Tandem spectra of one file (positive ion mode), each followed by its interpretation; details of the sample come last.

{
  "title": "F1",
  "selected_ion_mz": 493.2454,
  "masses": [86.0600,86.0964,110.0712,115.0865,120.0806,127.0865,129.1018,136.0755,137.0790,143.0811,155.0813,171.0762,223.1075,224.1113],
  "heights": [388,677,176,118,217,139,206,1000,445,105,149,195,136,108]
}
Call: Fragments with one fitting formula: 171.0762 C7H11N2O3+, 155.0813 C7H11N2O2+, 143.0811 C6H11N2O2+, 136.0755 C8H10NO+, 127.0865 C6H11N2O+, 120.0806 C8H10N+, 115.0865 C5H11N2O+, 110.0712 C5H8N3+, 86.0964 C5H12N+, 86.0600 C4H8NO+. tR 2.1 min.

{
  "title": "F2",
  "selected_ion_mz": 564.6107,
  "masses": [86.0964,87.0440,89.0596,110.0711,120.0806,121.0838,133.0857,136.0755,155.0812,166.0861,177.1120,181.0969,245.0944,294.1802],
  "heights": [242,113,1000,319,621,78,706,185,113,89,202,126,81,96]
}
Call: Fragments with one fitting formula: 136.0755 C8H10NO+, 133.0857 C6H13O3+, 120.0806 C8H10N+, 110.0711 C5H8N3+, 89.0596 C4H9O2+, 87.0440 C4H7O2+, 86.0964 C5H12N+. tR 2.3 min.

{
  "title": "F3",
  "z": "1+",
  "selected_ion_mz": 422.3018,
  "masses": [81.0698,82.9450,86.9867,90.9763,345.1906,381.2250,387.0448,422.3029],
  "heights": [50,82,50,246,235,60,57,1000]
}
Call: The ion is C26H41NNaO2+. This ion alone may not settle the call. tR 6.2 min.

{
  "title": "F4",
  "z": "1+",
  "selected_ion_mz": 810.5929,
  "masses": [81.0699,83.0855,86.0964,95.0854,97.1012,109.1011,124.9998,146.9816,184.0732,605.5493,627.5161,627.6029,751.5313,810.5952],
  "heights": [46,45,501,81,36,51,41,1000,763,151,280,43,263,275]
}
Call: Tentative composition C44H86NNaO8P+. This scan alone may not settle the call. Confidence 0.81. tR 7.1 min.
Assigned peaks: m/z 81.0699 C6H9+; m/z 83.0855 C6H11+; m/z 86.0964 C5H12N+; m/z 95.0854 C7H11+; m/z 109.1011 C8H13+; m/z 146.9816 C2H5NaO4P+; m/z 627.6029 C41H80NaO2+ (C3H6NO6P lost); m/z 810.5952 C44H86NNaO8P+ (precursor)

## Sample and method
Organism or sample type: Homo sapiens
MS platform: Q Exactive
Material: tooth powder
Method: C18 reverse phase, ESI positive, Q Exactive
Clinical group: no disease reported
Extract: methanol-water (1:1)
Project: phase2 1000 teeth
Accession: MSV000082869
